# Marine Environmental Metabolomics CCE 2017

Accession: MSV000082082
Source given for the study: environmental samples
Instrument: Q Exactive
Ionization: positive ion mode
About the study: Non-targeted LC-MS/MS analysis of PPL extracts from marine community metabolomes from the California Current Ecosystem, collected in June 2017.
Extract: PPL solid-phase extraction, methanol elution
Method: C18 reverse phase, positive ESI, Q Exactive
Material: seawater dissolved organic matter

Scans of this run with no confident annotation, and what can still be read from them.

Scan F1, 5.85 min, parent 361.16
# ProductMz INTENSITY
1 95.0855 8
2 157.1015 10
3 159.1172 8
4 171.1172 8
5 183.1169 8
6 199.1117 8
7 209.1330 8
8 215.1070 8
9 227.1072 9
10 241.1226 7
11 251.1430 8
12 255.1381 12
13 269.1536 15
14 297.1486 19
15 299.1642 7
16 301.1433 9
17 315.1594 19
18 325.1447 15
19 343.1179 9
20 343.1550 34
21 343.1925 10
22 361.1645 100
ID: Fragments with one fitting formula: 171.1172 C13H15+, 159.1172 C12H15+, 157.1015 C12H13+, 95.0855 C7H11+.

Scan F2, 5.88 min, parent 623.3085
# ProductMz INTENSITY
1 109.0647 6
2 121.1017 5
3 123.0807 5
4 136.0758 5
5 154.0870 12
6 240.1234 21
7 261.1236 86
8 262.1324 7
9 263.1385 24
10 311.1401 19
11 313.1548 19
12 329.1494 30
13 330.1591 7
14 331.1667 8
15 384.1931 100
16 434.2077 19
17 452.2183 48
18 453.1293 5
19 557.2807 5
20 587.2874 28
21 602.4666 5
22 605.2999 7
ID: Fragments with one fitting formula: 154.0870 C8H12NO2+, 136.0758 C8H10NO+, 123.0807 C8H11O+, 109.0647 C7H9O+.

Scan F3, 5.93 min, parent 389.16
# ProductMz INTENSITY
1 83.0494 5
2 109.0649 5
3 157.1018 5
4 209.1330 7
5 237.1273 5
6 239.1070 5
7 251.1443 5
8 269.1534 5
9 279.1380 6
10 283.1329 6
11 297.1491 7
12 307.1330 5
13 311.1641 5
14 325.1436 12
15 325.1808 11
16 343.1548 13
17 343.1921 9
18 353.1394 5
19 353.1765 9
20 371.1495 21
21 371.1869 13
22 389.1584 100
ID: Fragments with one fitting formula: 157.1018 C12H13+, 109.0649 C7H9O+, 83.0494 C5H7O+.
